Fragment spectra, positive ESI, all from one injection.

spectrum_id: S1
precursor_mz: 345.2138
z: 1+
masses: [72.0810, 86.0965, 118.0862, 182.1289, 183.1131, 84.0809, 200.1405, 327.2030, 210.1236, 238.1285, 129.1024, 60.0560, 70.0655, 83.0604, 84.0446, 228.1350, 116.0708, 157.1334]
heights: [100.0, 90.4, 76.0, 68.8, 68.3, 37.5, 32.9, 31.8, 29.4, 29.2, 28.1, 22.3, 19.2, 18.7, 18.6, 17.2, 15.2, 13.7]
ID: Mass differences fit H2O to 327.2030. [M+H]+ of C15H28N4O5; a weak lead is Gln-Val-Val, CC(C)C(NC(=O)C(NC(=O)C(N)CCC(N)=O)C(C)C)C(=O)O or something close to it. Confidence 0.51. Observed at 43 s.
Chance of each structure for C15H28N4O5 [M+H]+: Gln-Val-Val, CC(C)C(NC(=O)C(NC(=O)C(N)CCC(N)=O)C(C)C)C(=O)O 39%; none of these 61%

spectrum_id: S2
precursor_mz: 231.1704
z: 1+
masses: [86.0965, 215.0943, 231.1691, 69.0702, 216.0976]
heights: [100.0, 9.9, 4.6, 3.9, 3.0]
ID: [M+H]+ of C11H22N2O3; a weak lead is H-Ile-Val-OH, CCC(C)C(N)C(=O)NC(C(=O)O)C(C)C or something close to it. Confidence 0.52. Observed at 39 s.
Chance of each structure for C11H22N2O3 [M+H]+: H-Ile-Val-OH, CCC(C)C(N)C(=O)NC(C(=O)O)C(C)C 52%; Leucylvaline, CC(C)CC(N)C(=O)NC(C(=O)O)C(C)C 6%; none of these 42%

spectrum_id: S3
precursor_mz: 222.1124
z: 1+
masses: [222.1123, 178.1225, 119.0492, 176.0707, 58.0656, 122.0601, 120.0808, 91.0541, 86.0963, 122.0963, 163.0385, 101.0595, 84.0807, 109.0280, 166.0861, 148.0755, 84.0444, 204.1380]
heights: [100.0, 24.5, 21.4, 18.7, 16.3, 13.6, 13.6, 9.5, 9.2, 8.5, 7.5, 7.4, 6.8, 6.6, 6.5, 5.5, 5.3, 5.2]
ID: Mass differences fit CO2 to 178.1225, C2H6O to 176.0707, C3H9N to 163.0385. C12H16NO3+; most likely C12H15NO3 as [M+H]+. No structure assigned. Confidence 0.70. Observed at 47 s.

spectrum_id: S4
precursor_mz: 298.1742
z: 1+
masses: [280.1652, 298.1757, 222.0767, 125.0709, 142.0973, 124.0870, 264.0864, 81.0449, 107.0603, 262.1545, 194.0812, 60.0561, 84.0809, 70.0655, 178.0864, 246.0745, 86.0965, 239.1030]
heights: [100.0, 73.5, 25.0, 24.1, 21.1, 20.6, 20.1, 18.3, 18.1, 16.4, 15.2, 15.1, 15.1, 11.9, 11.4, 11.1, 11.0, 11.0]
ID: Mass differences fit H2O to 280.1652, 2 H2O to 262.1545. C14H24N3O4+; most likely C14H23N3O4 as [M+H]+. No structure assigned. Confidence 0.81. Observed at 42 s.
Chance of each structure for C14H23N3O4 [M+H]+: O=C(O)CCCCCCC(=O)NC(CO)Cc1cnc[nH]1 (in silico) 21%; none of these 79%

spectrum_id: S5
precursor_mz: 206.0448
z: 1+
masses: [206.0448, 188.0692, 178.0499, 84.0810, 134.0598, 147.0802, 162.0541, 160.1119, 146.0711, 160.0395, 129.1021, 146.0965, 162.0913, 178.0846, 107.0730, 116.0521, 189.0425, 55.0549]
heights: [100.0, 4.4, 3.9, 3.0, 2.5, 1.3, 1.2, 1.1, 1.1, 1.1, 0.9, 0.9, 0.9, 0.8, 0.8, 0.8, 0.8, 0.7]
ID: Mass differences fit CO to 178.0499, CO2 to 162.0541, CH2O2 to 160.0395. C10H8NO4+; most likely C10H7NO4 as [M+H]+. No structure assigned. Observed at 41 s.

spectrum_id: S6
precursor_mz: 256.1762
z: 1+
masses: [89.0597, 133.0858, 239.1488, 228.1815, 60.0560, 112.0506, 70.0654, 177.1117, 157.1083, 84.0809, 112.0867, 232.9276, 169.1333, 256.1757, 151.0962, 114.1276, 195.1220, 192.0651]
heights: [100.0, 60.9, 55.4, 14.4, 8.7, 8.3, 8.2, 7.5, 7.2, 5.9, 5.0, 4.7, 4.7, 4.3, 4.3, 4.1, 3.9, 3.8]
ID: Mass differences fit CO to 228.1815. Tentative composition C10H26NO6+. Confidence 0.68. Observed at 44 s.

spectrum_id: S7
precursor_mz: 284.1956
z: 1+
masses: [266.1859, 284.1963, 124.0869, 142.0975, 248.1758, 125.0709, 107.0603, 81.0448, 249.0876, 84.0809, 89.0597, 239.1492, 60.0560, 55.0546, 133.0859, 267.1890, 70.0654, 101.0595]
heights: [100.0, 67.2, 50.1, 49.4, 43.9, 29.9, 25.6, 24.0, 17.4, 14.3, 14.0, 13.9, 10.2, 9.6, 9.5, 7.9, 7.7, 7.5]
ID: Mass differences fit H2O to 266.1859, 2 H2O to 248.1758. C14H26N3O3+; most likely C14H25N3O3 as [M+H]+. No structure assigned. Confidence 0.87. Observed at 43 s.
Chance of each structure for C14H25N3O3 [M+H]+: CCCCCC(O)CC(=O)NC(CO)Cc1cnc[nH]1 (in silico) 6%; O=C(CCCCCCCO)NC(CO)Cc1cnc[nH]1 (in silico) 3%; CCC(O)CCCCC(=O)NC(CO)Cc1cnc[nH]1 (in silico) 3%; none of these 88%

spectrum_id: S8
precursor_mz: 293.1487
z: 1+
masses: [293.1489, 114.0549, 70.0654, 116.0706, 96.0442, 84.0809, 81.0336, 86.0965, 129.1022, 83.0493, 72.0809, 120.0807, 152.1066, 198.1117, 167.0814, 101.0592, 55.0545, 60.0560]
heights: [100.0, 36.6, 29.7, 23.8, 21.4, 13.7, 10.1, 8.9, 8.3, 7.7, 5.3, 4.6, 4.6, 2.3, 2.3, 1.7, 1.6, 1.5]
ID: Tentative composition C15H21N2O4+. The call may need more than this one scan. Confidence 0.53. Observed at 46 s.

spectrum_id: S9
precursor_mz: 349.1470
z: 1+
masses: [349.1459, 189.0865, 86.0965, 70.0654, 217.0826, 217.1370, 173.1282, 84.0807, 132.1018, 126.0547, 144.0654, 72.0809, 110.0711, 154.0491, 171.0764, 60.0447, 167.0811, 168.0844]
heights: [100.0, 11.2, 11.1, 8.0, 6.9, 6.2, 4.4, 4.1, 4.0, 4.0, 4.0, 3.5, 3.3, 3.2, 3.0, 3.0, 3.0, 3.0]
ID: Low-mass fragments fit 144.0654 C6H10NO3+, 86.0965 C5H12N+, 84.0807 C5H10N+, 72.0809 C4H10N+, 70.0654 C4H8N+. Commonly read as 86.0965 (leucine or isoleucine immonium), 84.0807 (lysine or pipecolate immonium), 70.0654 (proline immonium), though other structures fit. Observed at 48 s.

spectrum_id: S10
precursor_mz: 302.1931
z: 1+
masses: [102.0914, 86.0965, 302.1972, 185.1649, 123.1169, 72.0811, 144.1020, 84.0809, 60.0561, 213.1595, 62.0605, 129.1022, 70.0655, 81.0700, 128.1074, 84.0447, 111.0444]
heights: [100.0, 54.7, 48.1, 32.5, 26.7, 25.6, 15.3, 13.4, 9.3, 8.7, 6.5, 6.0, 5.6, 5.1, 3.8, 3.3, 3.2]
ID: Tentative composition C15H28NO5+. Confidence 0.74. Observed at 41 s.
Chance of each structure for C15H27NO5 [M+H]+: CC1(C)CC(OC(=O)CCC(=O)O)CC(C)(C)N1CCO 18%; CCON1C(C)(C)CC(OC(=O)CCC(=O)O)CC1(C)C 5%; none of these 77%

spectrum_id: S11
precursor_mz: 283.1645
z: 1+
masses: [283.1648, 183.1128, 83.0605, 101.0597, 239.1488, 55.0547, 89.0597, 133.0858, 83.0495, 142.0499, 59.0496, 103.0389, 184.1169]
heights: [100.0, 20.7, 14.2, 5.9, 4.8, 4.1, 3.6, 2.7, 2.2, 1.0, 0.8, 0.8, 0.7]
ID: Tentative composition C14H23N2O4+. This scan alone may not settle the call. Confidence 0.83. Observed at 53 s.

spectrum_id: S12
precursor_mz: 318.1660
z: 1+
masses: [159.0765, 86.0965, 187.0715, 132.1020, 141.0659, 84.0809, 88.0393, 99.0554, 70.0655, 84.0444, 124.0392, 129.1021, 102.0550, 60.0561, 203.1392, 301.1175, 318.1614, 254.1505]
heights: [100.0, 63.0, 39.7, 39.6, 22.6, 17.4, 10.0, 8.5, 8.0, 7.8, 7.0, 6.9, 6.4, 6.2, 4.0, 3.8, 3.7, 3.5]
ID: [M+H]+ of C13H23N3O6; a weak lead is Gly-Glu-Leu, CC(C)CC(NC(=O)C(CCC(=O)O)NC(=O)CN)C(=O)O or something close to it. Confidence 0.51. Observed at 50 s.
Chance of each structure for C13H23N3O6 [M+H]+: Gly-Glu-Leu, CC(C)CC(NC(=O)C(CCC(=O)O)NC(=O)CN)C(=O)O 33%; Gly-Glu-Ile, CCC(C)C(NC(=O)C(CCC(=O)O)NC(=O)CN)C(=O)O 9%; none of these 58%

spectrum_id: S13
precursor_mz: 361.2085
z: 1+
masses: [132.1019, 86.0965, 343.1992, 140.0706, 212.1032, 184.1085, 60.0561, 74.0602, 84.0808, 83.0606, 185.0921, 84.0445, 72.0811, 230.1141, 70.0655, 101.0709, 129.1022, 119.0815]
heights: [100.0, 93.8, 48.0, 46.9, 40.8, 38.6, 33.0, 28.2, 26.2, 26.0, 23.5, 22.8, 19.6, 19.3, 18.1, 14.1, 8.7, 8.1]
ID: Mass differences fit H2O to 343.1992. [M+H]+ of C15H28N4O6; a weak lead is Gln-Thr-Leu, CC(C)CC(NC(=O)C(NC(=O)C(N)CCC(N)=O)C(C)O)C(=O)O or something close to it. Confidence 0.51. Observed at 47 s.
Chance of each structure for C15H28N4O6 [M+H]+: Gln-Thr-Leu, CC(C)CC(NC(=O)C(NC(=O)C(N)CCC(N)=O)C(C)O)C(=O)O 30%; Gln-Thr-Ile, CCC(C)C(NC(=O)C(NC(=O)C(N)CCC(N)=O)C(C)O)C(=O)O 11%; none of these 59%

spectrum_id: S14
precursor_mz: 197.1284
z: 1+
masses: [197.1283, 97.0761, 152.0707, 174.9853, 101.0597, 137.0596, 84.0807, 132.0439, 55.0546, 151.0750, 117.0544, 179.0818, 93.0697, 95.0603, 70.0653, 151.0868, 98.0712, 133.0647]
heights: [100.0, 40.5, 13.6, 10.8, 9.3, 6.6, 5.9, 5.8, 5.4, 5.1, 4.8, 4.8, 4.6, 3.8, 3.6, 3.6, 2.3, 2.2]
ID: Mass differences fit C2H7N to 152.0707. [M+H]+ of C10H16N2O2; best candidate, uncertain: alpha-Amino-1H-pyrrole-1-hexanoic acid, NC(CCCCn1cccc1)C(=O)O. This scan alone may not settle the call. Confidence 0.52. Observed at 40 s.
Chance of each structure for C10H16N2O2 [M+H]+: alpha-Amino-1H-pyrrole-1-hexanoic acid, NC(CCCCn1cccc1)C(=O)O 52%; none of these 48%

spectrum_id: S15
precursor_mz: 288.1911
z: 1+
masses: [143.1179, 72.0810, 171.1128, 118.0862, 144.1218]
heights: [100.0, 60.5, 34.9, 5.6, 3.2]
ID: [M+H]+ of C13H25N3O4; probably Ala-Val-Val, CC(N)C(=O)NC(C(=O)NC(C(=O)O)C(C)C)C(C)C or a near isomer. Confidence 0.71. Observed at 49 s.
Chance of each structure for C13H25N3O4 [M+H]+: Ala-Val-Val, CC(N)C(=O)NC(C(=O)NC(C(=O)O)C(C)C)C(C)C 71%; none of these 29%

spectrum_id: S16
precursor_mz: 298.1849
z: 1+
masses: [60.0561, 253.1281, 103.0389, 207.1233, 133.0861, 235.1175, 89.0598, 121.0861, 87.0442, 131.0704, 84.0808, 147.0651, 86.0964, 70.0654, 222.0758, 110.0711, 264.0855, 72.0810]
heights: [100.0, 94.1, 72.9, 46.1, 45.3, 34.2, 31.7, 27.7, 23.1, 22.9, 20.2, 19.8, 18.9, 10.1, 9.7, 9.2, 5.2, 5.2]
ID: Mass differences fit C2H7N to 253.1281. Tentative composition C12H28NO7+. This scan alone may not settle the call. Confidence 0.86. Observed at 48 s.

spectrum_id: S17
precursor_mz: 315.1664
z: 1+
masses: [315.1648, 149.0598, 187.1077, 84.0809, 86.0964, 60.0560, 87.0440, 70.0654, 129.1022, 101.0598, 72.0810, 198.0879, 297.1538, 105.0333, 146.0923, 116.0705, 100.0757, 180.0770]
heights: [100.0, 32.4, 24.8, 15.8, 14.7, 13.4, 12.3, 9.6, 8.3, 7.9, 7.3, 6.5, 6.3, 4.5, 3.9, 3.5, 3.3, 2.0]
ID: Low-mass fragments fit 101.0598 C5H9O2+, 87.0440 C4H7O2+, 86.0964 C5H12N+, 84.0809 C5H10N+, 70.0654 C4H8N+. Commonly read as 86.0964 (leucine or isoleucine immonium), 84.0809 (lysine or pipecolate immonium), 70.0654 (proline immonium), though other structures fit. Tentative formulas, best first: C13H23N4O5+ 0.77. If right, neutral C13H22N4O5, [M+H]+. Observed at 41 s.

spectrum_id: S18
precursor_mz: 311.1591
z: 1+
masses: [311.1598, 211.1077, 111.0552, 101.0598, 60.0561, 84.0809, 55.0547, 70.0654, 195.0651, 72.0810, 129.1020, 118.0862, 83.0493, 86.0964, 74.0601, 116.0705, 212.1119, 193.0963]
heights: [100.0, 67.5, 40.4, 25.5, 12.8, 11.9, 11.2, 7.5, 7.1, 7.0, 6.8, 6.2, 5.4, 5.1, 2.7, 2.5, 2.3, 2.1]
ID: Low-mass fragments fit 111.0552 C5H7N2O+, 101.0598 C5H9O2+, 84.0809 C5H10N+, 70.0654 C4H8N+, 55.0547 C4H7+. Commonly read as 84.0809 (lysine or pipecolate immonium), though other structures fit. Tentative formulas, best first: C15H23N2O5+ 0.89. If right, neutral C15H22N2O5, [M+H]+. Observed at 52 s.

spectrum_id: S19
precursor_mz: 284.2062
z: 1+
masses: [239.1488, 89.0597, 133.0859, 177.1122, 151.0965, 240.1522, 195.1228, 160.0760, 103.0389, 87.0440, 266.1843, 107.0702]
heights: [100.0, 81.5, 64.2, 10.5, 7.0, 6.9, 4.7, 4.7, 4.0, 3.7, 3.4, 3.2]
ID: Mass differences fit C2H7N to 239.1488. [M+NH4]+ of C12H26O6; best candidate, uncertain: 3,6,9,12,15-Pentaoxaheptadecan-1-ol, CCOCCOCCOCCOCCOCCO. Confidence 0.55. Observed at 48 s.
Chance of each structure for C12H26O6 [M+NH4]+: 3,6,9,12,15-Pentaoxaheptadecan-1-ol, CCOCCOCCOCCOCCOCCO 55%; none of these 45%

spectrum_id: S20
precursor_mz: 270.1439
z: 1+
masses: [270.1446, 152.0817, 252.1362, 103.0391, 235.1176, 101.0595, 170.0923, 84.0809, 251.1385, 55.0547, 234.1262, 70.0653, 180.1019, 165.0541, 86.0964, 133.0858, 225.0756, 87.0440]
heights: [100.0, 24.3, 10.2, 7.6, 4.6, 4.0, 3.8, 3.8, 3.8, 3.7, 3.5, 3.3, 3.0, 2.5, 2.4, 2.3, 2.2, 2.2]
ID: Tentative composition C12H20N3O4+. This scan alone may not settle the call. Confidence 0.72. Observed at 42 s.

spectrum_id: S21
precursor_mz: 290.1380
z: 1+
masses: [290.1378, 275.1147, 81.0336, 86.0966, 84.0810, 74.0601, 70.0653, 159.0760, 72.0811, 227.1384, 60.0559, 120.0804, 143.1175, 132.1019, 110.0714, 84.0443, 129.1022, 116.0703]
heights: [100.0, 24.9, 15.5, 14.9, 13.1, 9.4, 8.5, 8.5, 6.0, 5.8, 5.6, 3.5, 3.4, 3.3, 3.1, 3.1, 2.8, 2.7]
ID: Tentative composition C16H20NO4+. Confidence 0.81. Observed at 54 s.

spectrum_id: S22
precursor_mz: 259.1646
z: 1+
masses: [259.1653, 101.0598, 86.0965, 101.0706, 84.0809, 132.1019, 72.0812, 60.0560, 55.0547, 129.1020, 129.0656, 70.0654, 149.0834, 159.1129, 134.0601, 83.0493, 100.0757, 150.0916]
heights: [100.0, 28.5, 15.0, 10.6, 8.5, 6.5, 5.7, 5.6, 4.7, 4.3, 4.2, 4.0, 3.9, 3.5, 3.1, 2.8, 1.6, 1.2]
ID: C12H23N2O4+; most likely C12H22N2O4 as [M+H]+. No structure assigned. Confidence 0.85. Observed at 41 s.

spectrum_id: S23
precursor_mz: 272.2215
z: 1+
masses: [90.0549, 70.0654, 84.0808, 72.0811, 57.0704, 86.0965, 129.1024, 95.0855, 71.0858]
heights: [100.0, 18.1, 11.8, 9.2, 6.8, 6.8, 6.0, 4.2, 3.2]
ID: C15H30NO3+; most likely C15H29NO3 as [M+H]+. No structure assigned. Confidence 0.99. Observed at 45 s.
Chance of each structure for C15H29NO3 [M+H]+: 2-(dodecanoylamino)propanoic acid, CCCCCCCCCCCC(=O)NC(C)C(=O)O 21%; N-Dodecanoyl-N-methylglycine, CCCCCCCCCCCC(=O)N(C)CC(=O)O 5%; none of these 74%

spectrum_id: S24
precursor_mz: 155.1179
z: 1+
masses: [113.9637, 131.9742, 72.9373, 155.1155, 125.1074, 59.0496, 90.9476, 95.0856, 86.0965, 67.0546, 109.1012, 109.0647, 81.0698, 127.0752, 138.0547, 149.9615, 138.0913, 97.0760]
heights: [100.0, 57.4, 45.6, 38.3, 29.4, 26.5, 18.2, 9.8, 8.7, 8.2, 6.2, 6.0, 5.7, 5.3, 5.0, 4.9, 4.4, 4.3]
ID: Mass differences fit CH2O to 125.1074. Tentative composition C8H15N2O+. The call may need more than this one scan. Observed at 45 s.

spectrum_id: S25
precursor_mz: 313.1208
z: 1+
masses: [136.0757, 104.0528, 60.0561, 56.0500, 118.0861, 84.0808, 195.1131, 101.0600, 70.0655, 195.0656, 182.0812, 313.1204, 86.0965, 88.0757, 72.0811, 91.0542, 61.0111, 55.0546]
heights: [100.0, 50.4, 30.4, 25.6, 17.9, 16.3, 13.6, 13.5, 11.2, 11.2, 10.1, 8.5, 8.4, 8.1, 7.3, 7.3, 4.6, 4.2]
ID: [M+H]+ of C14H20N2O4S; a weak lead is Methionyl-tyrosine, CSCCC(N)C(=O)NC(Cc1ccc(O)cc1)C(=O)O or something close to it. Confidence 0.58. Observed at 50 s.
Chance of each structure for C14H20N2O4S [M+H]+: Methionyl-tyrosine, CSCCC(N)C(=O)NC(Cc1ccc(O)cc1)C(=O)O 58%; none of these 42%

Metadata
Organism or sample type: Homo sapiens
Acquired on: Q Exactive
This injection: method: C18 RP UHPLC positive, Q Exactive; treatment: stored in buffer; material: stool
Study: Neurogerm Core buffer-stored samples.
Keywords: GNPS, Metabolomics, Stool, Feces, Buffered, Optimization
